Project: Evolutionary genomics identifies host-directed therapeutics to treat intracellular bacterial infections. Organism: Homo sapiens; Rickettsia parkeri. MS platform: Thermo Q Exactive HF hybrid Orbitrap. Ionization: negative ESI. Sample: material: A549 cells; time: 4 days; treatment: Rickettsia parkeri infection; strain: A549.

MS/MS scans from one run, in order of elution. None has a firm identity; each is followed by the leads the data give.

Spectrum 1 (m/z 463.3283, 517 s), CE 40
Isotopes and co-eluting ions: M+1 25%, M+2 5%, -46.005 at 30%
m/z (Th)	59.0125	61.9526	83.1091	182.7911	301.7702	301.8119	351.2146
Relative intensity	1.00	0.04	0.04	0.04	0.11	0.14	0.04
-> Tentative composition C24H47O8-. This scan alone may not settle the call.

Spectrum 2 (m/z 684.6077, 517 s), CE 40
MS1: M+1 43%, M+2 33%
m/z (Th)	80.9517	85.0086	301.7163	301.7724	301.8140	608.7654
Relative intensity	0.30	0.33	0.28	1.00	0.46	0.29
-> Likely inorganic or metal-containing ion. (p = 0.65)

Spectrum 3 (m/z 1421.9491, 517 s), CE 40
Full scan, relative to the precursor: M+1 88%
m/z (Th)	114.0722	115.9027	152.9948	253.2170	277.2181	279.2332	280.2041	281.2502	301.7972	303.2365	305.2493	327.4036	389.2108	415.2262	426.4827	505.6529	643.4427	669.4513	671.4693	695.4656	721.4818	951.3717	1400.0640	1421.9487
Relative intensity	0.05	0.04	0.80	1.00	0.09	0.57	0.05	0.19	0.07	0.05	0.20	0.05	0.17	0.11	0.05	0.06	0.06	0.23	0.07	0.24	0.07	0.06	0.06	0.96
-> Tentative composition C79H139O17P2-. This scan alone may not settle the call. (p = 0.78).
Annotated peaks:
  152.9948 C3H6O5P-
  253.2170 C16H29O2-
  279.2332 C18H31O2-
  389.2108 C26H29O3-
  1421.9487 precursor

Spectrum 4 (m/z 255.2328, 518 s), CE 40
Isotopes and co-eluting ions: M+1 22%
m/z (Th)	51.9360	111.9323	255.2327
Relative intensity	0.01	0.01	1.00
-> Tentative composition C16H31O2-. This scan alone may not settle the call.

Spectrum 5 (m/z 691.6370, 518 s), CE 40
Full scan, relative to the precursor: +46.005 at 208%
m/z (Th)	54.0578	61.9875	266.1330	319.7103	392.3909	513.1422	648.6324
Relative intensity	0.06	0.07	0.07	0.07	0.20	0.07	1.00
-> Likely inorganic or metal-containing ion. (p = 0.80)

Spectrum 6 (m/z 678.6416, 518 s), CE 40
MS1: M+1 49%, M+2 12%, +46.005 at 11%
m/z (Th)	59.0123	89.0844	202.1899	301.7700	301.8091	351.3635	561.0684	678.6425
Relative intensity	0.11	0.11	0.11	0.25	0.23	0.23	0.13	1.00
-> Tentative composition C43H84NO4-. This scan alone may not settle the call.

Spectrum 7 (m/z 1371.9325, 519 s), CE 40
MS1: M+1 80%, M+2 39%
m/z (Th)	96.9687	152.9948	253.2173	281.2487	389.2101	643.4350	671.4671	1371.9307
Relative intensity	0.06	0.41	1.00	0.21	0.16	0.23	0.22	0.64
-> Tentative composition C75H137O17P2-. (p = 0.61).
Annotated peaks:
  96.9687 H2O4P-
  152.9948 C3H6O5P-
  253.2173 C16H29O2-
  281.2487 C18H33O2-
  389.2101 C19H34O6P-
  1371.9307 precursor

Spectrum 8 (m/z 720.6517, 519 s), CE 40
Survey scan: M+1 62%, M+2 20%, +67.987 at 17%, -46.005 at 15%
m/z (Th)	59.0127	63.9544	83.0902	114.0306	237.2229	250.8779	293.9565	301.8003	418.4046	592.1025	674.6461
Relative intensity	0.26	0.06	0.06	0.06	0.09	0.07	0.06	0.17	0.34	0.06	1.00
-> Tentative composition C45H86NO5-. This scan alone may not settle the call. (p = 0.84).
Annotated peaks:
  237.2229 C16H29O-
  418.4046 C28H52NO-
  674.6461 C44H84NO3- loss of CH2O2
